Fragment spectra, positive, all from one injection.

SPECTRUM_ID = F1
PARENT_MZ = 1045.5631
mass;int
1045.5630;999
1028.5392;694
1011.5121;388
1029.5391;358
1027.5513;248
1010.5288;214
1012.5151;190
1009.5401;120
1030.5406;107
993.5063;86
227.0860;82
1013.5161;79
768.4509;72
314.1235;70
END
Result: Mass differences fit H2O to 1027.5513, 2 H2O to 1009.5401. No formula scored well. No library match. RT = 4.2 min

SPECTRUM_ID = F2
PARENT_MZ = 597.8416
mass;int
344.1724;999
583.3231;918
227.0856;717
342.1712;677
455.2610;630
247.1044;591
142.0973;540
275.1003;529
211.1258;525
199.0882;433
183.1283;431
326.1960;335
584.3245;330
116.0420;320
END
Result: Small ions: 142.0973 C6H12N3O+. No formula scored well. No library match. RT = 3.6 min

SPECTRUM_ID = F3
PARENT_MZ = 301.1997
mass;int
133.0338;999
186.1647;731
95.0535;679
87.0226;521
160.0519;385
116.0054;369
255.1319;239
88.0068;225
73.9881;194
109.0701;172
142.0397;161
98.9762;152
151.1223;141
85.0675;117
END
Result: No formula scored well. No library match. RT = 4.1 min

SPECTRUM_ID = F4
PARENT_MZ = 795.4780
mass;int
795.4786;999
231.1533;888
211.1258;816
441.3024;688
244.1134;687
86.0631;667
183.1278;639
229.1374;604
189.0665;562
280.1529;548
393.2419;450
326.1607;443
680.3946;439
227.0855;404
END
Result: No formula scored well. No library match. RT = 3.6 min

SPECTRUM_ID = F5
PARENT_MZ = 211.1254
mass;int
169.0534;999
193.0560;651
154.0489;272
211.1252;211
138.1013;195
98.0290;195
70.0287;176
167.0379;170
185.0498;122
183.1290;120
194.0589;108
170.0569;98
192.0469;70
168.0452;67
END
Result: Mass differences fit CO to 183.1290. No formula scored well. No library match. RT = 4.0 min

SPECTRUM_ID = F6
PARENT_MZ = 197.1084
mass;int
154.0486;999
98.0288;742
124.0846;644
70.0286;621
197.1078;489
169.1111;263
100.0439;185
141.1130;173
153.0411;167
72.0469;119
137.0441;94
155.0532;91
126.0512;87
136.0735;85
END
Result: No formula scored well. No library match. RT = 5.3 min

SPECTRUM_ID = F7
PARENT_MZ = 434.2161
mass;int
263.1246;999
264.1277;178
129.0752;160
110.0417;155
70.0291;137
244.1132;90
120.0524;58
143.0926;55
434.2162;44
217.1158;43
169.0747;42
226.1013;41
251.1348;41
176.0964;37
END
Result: Small ions: 143.0926 C5H11N4O+, 70.0291 C3H4NO+. No formula scored well. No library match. RT = 2.7 min

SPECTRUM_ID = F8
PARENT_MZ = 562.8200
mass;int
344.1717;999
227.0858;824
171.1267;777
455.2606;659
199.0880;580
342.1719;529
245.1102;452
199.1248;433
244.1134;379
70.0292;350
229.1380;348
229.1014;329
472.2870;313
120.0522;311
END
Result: Small ions: 70.0292 C3H4NO+. No formula scored well. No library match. RT = 3.4 min

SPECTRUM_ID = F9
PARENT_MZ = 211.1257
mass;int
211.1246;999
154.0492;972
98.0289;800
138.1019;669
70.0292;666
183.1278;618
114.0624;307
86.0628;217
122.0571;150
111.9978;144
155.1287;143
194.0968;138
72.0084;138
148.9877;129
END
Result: No formula scored well. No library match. RT = 4.6 min

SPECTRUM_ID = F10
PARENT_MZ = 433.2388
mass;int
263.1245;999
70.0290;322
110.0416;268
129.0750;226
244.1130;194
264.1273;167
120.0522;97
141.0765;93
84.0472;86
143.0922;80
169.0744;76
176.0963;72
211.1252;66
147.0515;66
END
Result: Small ions: 143.0922 C5H11N4O+, 70.0290 C3H4NO+. No formula scored well. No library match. RT = 2.8 min

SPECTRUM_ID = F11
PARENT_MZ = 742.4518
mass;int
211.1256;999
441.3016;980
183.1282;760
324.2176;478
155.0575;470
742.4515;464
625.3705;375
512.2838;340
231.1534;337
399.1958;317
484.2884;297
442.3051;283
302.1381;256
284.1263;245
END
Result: Tentative composition C38H60N7O8+. This spectrum alone may not be enough to confirm it. Confidence 0.55. RT = 3.5 min.
Peak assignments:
- 155.0575 C7H9NO3+•
- 284.1263 C13H14N7O+
- 302.1381 C17H20NO4+
- 399.1958 C27H27O3+
- 484.2884 C21H38N7O6+
- 512.2838 C22H38N7O7+
- 625.3705 C33H49N6O6+
- 742.4515 C38H60N7O8+ (precursor)
Structure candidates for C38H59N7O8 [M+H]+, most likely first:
- CCC(C)C(NC(=O)C(NC(=O)C1CCCN1C(=O)C(Cc1ccccc1)NC(=O)C1CCCN1C(=O)CN)C(C)CC)C(=O)NC(C(=O)O)C(C)C, p=11%
- CCC(C)C(NC(=O)C1CCCN1C(=O)C(Cc1ccccc1)NC(=O)C1CCCN1C(=O)CN)C(=O)NC(CC(C)C)C(=O)NC(C(=O)O)C(C)C, p=6%
- something else, p=83%

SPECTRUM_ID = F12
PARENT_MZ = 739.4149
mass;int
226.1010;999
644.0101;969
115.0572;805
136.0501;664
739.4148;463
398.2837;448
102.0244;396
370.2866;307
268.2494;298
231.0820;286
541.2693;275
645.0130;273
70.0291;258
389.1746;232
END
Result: Small ions: 136.0501 C6H6N3O+, 70.0291 C3H4NO+. No formula scored well. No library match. RT = 4.8 min

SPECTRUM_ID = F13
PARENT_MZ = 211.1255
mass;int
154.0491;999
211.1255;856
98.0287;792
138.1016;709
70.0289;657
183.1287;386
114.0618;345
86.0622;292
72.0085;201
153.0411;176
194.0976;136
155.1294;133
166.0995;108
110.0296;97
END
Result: Mass differences fit NH3 to 194.0976. No formula scored well. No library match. RT = 5.2 min

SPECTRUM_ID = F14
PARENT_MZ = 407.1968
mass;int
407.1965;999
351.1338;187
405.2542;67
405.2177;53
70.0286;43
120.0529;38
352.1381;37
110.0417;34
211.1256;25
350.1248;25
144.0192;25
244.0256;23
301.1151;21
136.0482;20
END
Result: Mass differences fit C4H8 to 351.1338. Small ions: 70.0286 C3H4NO+. No formula scored well. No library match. RT = 4.1 min

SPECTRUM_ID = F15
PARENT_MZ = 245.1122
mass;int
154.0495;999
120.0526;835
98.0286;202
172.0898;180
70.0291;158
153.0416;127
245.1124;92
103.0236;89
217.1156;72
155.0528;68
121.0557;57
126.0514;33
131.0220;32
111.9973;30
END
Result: Mass differences fit C3H9NO2 to 154.0495. Small ions: 154.0495 C7H8NO3+, 70.0291 C3H4NO+. No formula scored well. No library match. RT = 2.9 min

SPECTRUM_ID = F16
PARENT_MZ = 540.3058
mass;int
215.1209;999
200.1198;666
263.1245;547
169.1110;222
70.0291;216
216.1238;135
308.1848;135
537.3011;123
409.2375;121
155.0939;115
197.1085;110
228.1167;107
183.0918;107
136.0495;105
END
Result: Small ions: 70.0291 C3H4NO+. No formula scored well. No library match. RT = 3.0 min

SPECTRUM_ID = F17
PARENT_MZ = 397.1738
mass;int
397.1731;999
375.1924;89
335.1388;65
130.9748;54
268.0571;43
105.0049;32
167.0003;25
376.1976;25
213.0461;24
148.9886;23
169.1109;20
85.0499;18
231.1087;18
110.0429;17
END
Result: Tentative composition C20H26N2NaO5+. A better scan would help confirm this. RT = 4.6 min

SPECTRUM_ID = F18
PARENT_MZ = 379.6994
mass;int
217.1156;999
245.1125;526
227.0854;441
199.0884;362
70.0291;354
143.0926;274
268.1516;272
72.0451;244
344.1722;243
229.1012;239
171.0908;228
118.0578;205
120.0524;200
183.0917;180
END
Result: Small ions: 143.0926 C5H11N4O+, 70.0291 C3H4NO+. No formula scored well. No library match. RT = 3.1 min

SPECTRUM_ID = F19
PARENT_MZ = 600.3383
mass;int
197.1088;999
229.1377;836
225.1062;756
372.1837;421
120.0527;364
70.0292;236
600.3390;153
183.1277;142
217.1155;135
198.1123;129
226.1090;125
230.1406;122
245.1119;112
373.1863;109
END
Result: Small ions: 70.0292 C3H4NO+. No formula scored well. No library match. RT = 3.3 min

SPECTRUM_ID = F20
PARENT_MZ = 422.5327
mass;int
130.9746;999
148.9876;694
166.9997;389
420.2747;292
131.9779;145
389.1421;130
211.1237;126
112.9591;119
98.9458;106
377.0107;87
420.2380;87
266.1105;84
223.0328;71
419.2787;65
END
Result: Likely inorganic or metal-containing ion. Confidence 0.80. RT = 4.8 min

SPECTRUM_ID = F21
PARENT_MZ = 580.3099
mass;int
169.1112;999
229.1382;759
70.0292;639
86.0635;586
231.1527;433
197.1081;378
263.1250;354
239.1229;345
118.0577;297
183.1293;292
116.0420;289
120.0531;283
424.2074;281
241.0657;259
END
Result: Small ions: 70.0292 C3H4NO+. No formula scored well. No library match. RT = 3.8 min

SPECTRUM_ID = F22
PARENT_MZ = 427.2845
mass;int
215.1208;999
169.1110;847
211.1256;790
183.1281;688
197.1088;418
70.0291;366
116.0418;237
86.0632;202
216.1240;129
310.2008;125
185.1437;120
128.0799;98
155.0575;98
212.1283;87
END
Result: Small ions: 70.0291 C3H4NO+. No formula scored well. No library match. RT = 2.8 min

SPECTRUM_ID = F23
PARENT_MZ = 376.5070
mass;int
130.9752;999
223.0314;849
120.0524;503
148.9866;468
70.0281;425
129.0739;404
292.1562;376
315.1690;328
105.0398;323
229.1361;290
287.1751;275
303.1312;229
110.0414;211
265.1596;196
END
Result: Likely inorganic or metal-containing ion. A better scan would help confirm this. Confidence 0.78. RT = 4.3 min

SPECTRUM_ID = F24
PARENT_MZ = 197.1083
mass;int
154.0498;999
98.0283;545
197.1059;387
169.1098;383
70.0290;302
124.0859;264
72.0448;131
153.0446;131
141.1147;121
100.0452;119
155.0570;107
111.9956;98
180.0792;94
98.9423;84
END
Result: No formula scored well. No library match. RT = 4.0 min

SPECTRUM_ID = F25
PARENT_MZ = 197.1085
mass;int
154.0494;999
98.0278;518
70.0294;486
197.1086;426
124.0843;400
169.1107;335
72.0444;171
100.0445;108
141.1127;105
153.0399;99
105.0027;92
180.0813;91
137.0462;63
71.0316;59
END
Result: No formula scored well. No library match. RT = 4.7 min

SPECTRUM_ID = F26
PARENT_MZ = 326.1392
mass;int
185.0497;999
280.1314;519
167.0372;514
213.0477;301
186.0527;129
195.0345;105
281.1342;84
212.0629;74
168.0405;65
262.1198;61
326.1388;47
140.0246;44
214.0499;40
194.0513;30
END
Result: C19H20NO4+; most likely C19H19NO4 as [M+H]+. No structure assigned. Much of the strong signal is not assigned to this ion. RT = 4.6 min

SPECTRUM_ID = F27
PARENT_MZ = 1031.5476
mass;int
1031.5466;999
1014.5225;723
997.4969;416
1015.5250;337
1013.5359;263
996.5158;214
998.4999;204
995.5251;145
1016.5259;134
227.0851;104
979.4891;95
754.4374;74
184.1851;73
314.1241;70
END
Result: Mass differences fit H2O to 1013.5359, 2 H2O to 995.5251. No formula scored well. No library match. RT = 4.1 min

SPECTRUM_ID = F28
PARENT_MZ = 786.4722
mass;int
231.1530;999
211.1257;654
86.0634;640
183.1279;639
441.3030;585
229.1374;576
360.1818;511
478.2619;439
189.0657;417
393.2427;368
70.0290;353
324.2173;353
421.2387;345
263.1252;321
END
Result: Small ions: 70.0290 C3H4NO+. No formula scored well. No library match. RT = 3.8 min

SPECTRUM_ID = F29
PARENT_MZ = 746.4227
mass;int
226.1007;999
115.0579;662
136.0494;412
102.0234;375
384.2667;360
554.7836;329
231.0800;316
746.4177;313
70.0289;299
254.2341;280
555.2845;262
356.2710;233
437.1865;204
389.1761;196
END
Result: Small ions: 70.0289 C3H4NO+. No formula scored well. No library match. RT = 4.8 min

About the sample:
Species: Staphylococcus sp.
Mass spectrometer: impact HD
Sample: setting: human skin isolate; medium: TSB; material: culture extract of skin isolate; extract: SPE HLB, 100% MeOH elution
Title: Human Skin Microbiome Isolates
Tags: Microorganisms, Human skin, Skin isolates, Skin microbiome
